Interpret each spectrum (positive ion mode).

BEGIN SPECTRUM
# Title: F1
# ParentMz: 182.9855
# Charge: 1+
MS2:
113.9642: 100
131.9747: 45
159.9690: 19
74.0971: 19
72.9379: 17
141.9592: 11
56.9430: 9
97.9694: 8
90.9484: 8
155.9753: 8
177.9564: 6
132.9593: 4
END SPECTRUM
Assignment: Reads as inorganic or metal-containing ion. Estimated probability 0.80. Elutes at 8.5 min.

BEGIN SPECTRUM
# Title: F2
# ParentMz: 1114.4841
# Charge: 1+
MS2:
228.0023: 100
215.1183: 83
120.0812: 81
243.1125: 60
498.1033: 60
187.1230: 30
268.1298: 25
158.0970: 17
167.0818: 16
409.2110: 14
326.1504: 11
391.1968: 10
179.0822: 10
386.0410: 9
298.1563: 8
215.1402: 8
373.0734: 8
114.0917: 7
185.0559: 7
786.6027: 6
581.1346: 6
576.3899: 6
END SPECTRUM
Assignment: Fragments with one fitting formula: 167.0818 C8H11N2O2+, 158.0970 C11H12N+, 120.0812 C8H10N+, 114.0917 C6H12NO+. Commonly read as 120.0812 (phenylalanine immonium), though other structures fit. No formula scored well. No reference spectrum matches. Elutes at 8.6 min.

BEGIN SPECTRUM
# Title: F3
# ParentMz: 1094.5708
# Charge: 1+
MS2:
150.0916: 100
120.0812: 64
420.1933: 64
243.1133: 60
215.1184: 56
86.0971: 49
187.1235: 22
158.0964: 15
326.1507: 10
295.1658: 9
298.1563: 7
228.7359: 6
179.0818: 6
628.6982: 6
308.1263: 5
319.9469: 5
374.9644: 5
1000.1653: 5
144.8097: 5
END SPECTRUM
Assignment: Fragments with one fitting formula: 150.0916 C9H12NO+, 120.0812 C8H10N+, 86.0971 C5H12N+. Commonly read as 120.0812 (phenylalanine immonium), 86.0971 (leucine or isoleucine immonium), though other structures fit. No formula scored well. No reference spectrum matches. Elutes at 8.7 min.

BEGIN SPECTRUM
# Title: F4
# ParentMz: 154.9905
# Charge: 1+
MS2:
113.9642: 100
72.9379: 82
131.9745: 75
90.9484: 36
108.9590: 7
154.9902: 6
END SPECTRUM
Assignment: Reads as inorganic or metal-containing ion. Estimated probability 0.80. Elutes at 8.7 min.

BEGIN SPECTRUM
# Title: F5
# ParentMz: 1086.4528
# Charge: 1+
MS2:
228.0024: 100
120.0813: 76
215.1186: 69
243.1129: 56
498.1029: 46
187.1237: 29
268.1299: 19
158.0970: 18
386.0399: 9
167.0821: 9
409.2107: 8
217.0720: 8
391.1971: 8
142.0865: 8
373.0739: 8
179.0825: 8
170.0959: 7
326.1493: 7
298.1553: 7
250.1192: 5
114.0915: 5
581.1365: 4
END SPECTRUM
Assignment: Fragments with one fitting formula: 167.0821 C8H11N2O2+, 158.0970 C11H12N+, 142.0865 C7H12NO2+, 120.0813 C8H10N+. Commonly read as 120.0813 (phenylalanine immonium), though other structures fit. No formula scored well. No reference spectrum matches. Elutes at 8.9 min.

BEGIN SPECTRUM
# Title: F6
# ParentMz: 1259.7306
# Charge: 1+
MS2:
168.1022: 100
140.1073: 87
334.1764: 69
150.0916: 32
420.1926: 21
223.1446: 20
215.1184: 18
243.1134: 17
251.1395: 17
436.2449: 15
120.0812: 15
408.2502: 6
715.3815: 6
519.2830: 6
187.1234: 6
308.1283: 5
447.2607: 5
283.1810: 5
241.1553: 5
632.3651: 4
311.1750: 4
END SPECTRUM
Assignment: Fragments with one fitting formula: 150.0916 C9H12NO+, 140.1073 C8H14NO+, 120.0812 C8H10N+. No formula scored well. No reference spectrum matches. Elutes at 8.9 min.

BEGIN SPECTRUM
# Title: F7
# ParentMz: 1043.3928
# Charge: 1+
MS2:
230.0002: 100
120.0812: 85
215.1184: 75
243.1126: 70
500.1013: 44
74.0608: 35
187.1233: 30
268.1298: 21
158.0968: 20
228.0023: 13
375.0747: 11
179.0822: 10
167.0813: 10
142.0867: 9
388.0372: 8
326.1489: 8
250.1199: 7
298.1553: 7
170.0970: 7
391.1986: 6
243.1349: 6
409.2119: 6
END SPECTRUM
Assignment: Fragments with one fitting formula: 170.0970 C12H12N+, 158.0968 C11H12N+, 142.0867 C7H12NO2+, 120.0812 C8H10N+, 74.0608 C3H8NO+. Commonly read as 120.0812 (phenylalanine immonium), though other structures fit. No formula scored well. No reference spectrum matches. Elutes at 8.9 min.

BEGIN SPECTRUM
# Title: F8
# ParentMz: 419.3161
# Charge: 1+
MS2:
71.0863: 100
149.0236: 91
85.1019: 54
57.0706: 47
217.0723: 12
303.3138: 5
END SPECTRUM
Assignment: Formula candidates: C26H43O4+, score 0.91. Top candidate: [M+H]+ of C26H42O4. If C26H43O4+: fragments: 149.0236 C8H5O3+, 85.1019 C6H13+, 71.0863 C5H11+, 57.0706 C4H9+. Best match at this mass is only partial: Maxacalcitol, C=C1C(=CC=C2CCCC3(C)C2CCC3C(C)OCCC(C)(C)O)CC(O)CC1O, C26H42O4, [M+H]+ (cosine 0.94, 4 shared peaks). Elutes at 9.0 min.

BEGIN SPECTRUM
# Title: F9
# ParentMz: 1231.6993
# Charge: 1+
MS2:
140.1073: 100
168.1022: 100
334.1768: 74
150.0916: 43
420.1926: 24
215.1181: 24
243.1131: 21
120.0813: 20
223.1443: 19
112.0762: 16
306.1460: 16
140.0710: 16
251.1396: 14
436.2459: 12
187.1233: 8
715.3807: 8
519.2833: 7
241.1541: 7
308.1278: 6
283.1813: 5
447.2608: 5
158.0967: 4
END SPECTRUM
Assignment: Fragments with one fitting formula: 150.0916 C9H12NO+, 140.1073 C8H14NO+, 140.0710 C7H10NO2+, 120.0813 C8H10N+, 112.0762 C6H10NO+. Commonly read as 120.0813 (phenylalanine immonium), though other structures fit. No formula scored well. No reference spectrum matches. Elutes at 9.0 min.

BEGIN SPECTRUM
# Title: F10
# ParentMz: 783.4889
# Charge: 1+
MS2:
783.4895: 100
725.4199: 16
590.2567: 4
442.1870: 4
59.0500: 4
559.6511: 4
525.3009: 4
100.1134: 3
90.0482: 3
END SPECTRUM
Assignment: Ion formula probably C41H68N4NaO9+. Another ion of the same compound would help confirm this. Elutes at 9.1 min.

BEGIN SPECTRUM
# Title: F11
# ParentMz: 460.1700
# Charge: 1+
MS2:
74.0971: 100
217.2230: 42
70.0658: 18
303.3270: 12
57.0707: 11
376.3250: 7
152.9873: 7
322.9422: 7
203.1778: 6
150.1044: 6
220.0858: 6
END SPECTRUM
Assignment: Fragments with one fitting formula: 74.0971 C4H12N+, 70.0658 C4H8N+. Commonly read as 70.0658 (proline immonium), though other structures fit. No formula scored well. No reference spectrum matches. Elutes at 9.1 min.

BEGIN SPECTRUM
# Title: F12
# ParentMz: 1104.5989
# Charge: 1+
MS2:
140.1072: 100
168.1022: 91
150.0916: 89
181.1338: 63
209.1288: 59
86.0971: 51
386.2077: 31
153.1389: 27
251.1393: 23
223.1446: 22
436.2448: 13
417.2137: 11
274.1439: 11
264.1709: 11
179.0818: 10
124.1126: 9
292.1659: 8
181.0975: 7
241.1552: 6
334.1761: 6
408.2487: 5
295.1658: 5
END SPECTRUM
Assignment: Ion formula probably C56H82N9O14+. Estimated probability 0.57. Elutes at 9.1 min.
Annotated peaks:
86.0971 C5H12N+
124.1126 C8H14N+
140.1072 C8H14NO+
150.0916 C9H12NO+
153.1389 C9H17N2+
168.1022 C9H14NO2+
179.0818 C9H11N2O2+
181.0975 C9H13N2O2+
181.1338 C10H17N2O+
209.1288 C11H17N2O2+
223.1446 C12H19N2O2+
241.1552 C12H21N2O3+
251.1393 C13H19N2O3+
274.1439 C14H18N4O2+•
292.1659 C15H22N3O3+
295.1658 C15H23N2O4+
386.2077 C19H26N6O3+•
408.2487 C17H30N9O3+
417.2137 C20H33O9+

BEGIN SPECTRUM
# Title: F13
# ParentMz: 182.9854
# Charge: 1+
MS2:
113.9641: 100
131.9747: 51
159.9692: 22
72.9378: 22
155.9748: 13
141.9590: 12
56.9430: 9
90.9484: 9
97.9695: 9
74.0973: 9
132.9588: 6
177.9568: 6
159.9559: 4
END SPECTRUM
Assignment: Reads as inorganic or metal-containing ion. Estimated probability 0.80. Elutes at 9.1 min.

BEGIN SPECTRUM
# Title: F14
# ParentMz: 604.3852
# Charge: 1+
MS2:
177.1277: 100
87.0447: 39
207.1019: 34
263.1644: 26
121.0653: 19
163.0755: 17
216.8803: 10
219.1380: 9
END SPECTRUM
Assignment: Likely Cc1cc(CCC(=O)OCCOCCOCCOC(=O)CCc2cc(C)c(O)c(C(C)(C)C)c2)cc(C(C)(C)C)c1O (C34H50O8, [M+NH4]+). Likely class: Benzene and substituted derivatives. Estimated probability 0.71. Elutes at 9.2 min.
Chance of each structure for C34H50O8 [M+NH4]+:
Cc1cc(CCC(=O)OCCOCCOCCOC(=O)CCc2cc(C)c(O)c(C(C)(C)C)c2)cc(C(C)(C)C)c1O 71%
something else 29%
Annotated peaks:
87.0447 C4H7O2+
121.0653 C8H9O+
163.0755 C10H11O2+
177.1277 C12H17O+ from *Cc1cc(C)c(O)c(C(C)(C)C)c1
207.1019 C12H15O3+
219.1380 C14H19O2+ from *C(=O)CCc1cc(C)c(O)c(C(C)(C)C)c1
263.1644 C16H23O3+ from *CCOC(=O)CCc1cc(C)c(O)c(C(C)(C)C)c1

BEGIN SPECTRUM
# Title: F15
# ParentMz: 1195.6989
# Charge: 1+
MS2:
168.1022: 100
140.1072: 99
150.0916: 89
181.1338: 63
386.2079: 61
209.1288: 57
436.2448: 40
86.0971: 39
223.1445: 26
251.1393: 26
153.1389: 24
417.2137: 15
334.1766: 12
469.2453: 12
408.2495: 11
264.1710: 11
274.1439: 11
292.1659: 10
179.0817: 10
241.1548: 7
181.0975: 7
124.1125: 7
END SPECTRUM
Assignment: Fragments with one fitting formula: 153.1389 C9H17N2+, 150.0916 C9H12NO+, 140.1072 C8H14NO+, 124.1125 C8H14N+, 86.0971 C5H12N+. Commonly read as 86.0971 (leucine or isoleucine immonium), though other structures fit. No formula scored well. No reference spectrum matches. Elutes at 9.2 min.

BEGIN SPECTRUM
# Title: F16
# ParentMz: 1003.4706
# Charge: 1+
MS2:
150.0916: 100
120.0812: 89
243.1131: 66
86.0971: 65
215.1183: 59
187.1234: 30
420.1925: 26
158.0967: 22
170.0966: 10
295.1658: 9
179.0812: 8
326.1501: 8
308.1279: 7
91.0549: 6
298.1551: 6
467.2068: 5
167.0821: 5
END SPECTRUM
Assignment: Fragments with one fitting formula: 158.0967 C11H12N+, 150.0916 C9H12NO+, 120.0812 C8H10N+, 91.0549 C7H7+, 86.0971 C5H12N+. Commonly read as 120.0812 (phenylalanine immonium), 86.0971 (leucine or isoleucine immonium), though other structures fit. No formula scored well. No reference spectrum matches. Elutes at 9.2 min.

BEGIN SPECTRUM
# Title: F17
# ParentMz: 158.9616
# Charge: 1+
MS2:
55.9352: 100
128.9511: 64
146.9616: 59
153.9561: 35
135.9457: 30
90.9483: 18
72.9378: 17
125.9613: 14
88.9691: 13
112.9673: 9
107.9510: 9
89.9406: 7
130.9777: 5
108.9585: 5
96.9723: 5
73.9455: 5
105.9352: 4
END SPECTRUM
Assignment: Reads as inorganic or metal-containing ion. Estimated probability 0.80. Elutes at 9.2 min.

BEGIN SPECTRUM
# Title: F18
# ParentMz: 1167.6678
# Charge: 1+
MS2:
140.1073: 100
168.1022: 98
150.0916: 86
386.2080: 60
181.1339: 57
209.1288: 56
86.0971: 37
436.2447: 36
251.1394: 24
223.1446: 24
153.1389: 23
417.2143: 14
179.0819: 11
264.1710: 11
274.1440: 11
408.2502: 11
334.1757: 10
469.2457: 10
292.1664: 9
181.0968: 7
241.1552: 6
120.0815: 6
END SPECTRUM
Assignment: Fragments with one fitting formula: 153.1389 C9H17N2+, 150.0916 C9H12NO+, 140.1073 C8H14NO+, 120.0815 C8H10N+, 86.0971 C5H12N+. Commonly read as 86.0971 (leucine or isoleucine immonium), though other structures fit. No formula scored well. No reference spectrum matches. Elutes at 9.3 min.

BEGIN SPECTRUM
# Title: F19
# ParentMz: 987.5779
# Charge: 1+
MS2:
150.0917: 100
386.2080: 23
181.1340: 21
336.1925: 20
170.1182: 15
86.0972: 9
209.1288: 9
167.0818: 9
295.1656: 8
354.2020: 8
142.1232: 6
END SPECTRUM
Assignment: Fragments with one fitting formula: 170.1182 C9H16NO2+, 167.0818 C8H11N2O2+, 150.0917 C9H12NO+, 142.1232 C8H16NO+, 86.0972 C5H12N+. No formula scored well. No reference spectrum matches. Elutes at 9.4 min.

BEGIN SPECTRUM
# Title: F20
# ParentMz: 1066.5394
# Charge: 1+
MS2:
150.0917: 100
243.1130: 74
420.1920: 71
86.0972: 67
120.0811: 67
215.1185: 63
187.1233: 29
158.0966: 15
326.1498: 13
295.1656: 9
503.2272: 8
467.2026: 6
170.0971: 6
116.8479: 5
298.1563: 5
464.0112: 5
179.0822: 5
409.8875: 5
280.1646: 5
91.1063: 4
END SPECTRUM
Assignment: Fragments with one fitting formula: 170.0971 C12H12N+, 150.0917 C9H12NO+, 120.0811 C8H10N+, 86.0972 C5H12N+. Commonly read as 120.0811 (phenylalanine immonium), 86.0972 (leucine or isoleucine immonium), though other structures fit. No formula scored well. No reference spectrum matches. Elutes at 9.5 min.

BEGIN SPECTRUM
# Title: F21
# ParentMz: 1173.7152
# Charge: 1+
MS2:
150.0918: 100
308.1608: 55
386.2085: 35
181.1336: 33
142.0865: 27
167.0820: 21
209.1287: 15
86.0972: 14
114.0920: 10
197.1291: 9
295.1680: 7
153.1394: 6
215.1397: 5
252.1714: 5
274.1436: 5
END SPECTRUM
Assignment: Fragments with one fitting formula: 167.0820 C8H11N2O2+, 153.1394 C9H17N2+, 150.0918 C9H12NO+, 142.0865 C7H12NO2+, 114.0920 C6H12NO+, 86.0972 C5H12N+. No formula scored well. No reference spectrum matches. Elutes at 9.5 min.

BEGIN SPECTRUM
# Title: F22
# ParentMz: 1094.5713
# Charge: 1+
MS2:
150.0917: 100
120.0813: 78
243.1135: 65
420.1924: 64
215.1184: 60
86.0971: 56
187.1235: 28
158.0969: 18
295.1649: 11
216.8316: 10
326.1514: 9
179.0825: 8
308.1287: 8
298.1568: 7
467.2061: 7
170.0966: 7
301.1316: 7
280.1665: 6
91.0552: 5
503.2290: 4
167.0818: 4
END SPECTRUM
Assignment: Fragments with one fitting formula: 158.0969 C11H12N+, 150.0917 C9H12NO+, 120.0813 C8H10N+, 86.0971 C5H12N+. Commonly read as 120.0813 (phenylalanine immonium), 86.0971 (leucine or isoleucine immonium), though other structures fit. No formula scored well. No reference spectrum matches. Elutes at 9.6 min.

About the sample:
MS platform: Q Exactive HF
Run type: standard
Study: Native Metabolomics - Chymotrypsin Binding Validation Experiments
